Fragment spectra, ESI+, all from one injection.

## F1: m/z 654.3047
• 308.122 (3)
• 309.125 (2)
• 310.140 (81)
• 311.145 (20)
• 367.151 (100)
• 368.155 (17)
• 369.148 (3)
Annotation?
Formula candidates: C39H44NO8+ 0.16. RT 5.6 min.

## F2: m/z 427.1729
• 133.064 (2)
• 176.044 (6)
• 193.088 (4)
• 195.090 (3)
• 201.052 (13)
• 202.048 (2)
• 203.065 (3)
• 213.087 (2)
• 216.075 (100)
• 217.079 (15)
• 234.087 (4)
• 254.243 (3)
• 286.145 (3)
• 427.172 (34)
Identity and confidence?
Likely formula C22H28O7 ([M+Na]+, ion C22H28NaO7+). Confidence 0.84. RT 5.7 min.
Possible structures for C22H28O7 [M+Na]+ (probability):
  C=CCc1cc(OC)c(OC(C)C(O)c2cc(OC)c(O)c(OC)c2)c(OC)c1, p=0.17
  C=CCc1cc(OC)c(OC(C)C(O)c2cc(O)c(OC)c(OC)c2)c(OC)c1, p=0.12
  other, p=0.71

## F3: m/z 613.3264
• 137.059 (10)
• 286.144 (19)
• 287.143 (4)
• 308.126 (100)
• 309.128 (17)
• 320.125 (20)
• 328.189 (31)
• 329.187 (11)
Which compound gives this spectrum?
Formula candidates: C35H50O7P+ 0.17. RT 5.8 min.

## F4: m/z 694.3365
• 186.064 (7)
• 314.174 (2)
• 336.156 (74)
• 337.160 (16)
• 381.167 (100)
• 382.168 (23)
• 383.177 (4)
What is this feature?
Formula candidates: C42H48NO8+ 0.15. RT 6.3 min.

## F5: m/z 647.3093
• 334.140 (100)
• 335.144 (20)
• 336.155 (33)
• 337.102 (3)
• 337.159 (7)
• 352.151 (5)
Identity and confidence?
Formula candidates: C27H51O17+ 0.25. RT 6.3 min.

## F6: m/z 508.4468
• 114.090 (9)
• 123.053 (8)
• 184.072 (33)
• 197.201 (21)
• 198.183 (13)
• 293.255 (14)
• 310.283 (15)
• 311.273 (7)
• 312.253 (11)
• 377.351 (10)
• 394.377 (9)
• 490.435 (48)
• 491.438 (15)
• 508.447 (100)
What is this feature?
Mass differences fit H2O to 490.435. Formula candidates: C30H58N3O3+ 0.72. If right, neutral C30H57N3O3, [M+H]+. Assuming C30H58N3O3+: fragments: 490.435 C30H56N3O2+, 394.377 C24H48N3O+, 377.351 C24H45N2O+, 312.253 C18H34NO3+, 310.283 C18H36N3O+, 293.255 C18H33N2O+, 198.183 C12H24NO+, 197.201 C12H25N2+, 184.072 C12H10NO+, 123.053 C6H7N2O+, 114.090 C6H12NO+. RT 6.4 min.

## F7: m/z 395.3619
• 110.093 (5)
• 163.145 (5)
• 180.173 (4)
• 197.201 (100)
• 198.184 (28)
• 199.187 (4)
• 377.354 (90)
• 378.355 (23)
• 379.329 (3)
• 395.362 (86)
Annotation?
Best ion formula, uncertain: C24H47N2O2+. Confidence 0.78. RT 6.6 min.
Peaks:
  163.145: C12H19+
  180.173: C12H22N+
  197.201: C12H25N2+
  198.184: C12H24NO+
  395.362: precursor
Possible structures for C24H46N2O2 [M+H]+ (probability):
  1,14-diazacyclohexacosane-2,15-dione, O=C1CCCCCCCCCCCNC(=O)CCCCCCCCCCCN1, p=0.35
  other, p=0.65

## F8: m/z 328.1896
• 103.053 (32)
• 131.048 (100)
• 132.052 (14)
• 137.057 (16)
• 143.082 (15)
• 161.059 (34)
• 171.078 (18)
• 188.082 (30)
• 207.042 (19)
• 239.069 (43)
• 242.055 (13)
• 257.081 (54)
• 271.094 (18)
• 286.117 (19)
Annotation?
Best ion formula, uncertain: C20H26NO3+. Confidence 0.79. RT 6.7 min.
Peaks:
  103.053: C8H7+
  131.048: C9H7O+
  161.059: C10H9O2+
  171.078: C12H11O+

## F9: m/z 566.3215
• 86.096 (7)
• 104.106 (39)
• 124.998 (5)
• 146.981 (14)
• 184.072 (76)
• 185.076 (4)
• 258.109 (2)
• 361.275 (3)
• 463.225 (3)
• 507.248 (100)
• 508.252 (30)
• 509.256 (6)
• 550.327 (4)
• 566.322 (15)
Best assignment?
A weak lead: LPC 20:4, C28H50NO7P, [M+Na]+. Confidence 0.58. RT 6.7 min.
Peaks:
  86.096: C5H12N+
  104.106: C5H14NO+
  146.981: C2H5NaO4P+
  507.248: C25H41NaO7P+ loss of C3H9N
  566.322: precursor

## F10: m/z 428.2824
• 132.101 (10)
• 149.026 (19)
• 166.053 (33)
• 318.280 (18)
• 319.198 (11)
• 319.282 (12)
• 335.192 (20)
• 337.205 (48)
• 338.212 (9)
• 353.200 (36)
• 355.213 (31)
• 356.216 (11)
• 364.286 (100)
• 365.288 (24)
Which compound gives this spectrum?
Likely formula C23H41NO4S ([M+H]+, ion C23H42NO4S+). Likely class: Carboxylic acids and derivatives. A better scan would help confirm this. Confidence 0.88. RT 7.2 min.
Peaks:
  132.101: C6H14NO2+
  149.026: C5H9O3S+
  166.053: C5H12NO3S+
  319.282: C18H39O4+
  338.212: C19H32NO2S+ loss of C4H10O2

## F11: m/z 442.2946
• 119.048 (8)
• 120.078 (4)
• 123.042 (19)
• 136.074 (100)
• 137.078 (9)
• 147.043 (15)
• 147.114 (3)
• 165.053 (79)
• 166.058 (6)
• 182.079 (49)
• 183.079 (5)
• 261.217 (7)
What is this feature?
A weak lead: FA 18:3 amide of tyrosine, C27H39NO4, [M+H]+. Confidence 0.69. RT 7.4 min.
Peaks:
  119.048: C8H7O+
  123.042: C7H7O2+
  136.074: C8H10NO+
  147.043: C9H7O2+
  165.053: C9H9O3+
  182.079: C9H12NO3+
  183.079: C13H11O+
  261.217: C18H29O+

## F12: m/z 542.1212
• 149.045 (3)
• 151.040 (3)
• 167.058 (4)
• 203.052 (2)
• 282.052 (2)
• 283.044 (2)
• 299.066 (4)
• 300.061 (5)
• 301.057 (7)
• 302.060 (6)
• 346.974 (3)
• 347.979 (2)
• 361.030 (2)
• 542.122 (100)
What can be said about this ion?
Formula candidates: C21H24N3O14+ 0.08. RT 11.0 min.

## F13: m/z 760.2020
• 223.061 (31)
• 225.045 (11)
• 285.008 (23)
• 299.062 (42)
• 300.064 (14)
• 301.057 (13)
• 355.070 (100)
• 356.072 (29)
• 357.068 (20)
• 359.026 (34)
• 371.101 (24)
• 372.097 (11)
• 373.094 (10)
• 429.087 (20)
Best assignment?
Likely siloxane background ion. Confidence 0.95. RT 11.2 min.

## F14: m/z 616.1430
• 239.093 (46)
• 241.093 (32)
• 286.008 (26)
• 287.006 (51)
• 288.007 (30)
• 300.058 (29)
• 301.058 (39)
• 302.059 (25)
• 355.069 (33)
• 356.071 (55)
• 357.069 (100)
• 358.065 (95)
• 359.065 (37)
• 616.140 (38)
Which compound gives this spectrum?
Formula candidates: C32H26NO12+ 0.16. RT 11.6 min.

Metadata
Source given for the study: food metagenome
Instrument: maXis
Material: food
Extract: ethanol-water
Method: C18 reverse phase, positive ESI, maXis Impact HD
Project: GFOP - Food - Plate1-26;28
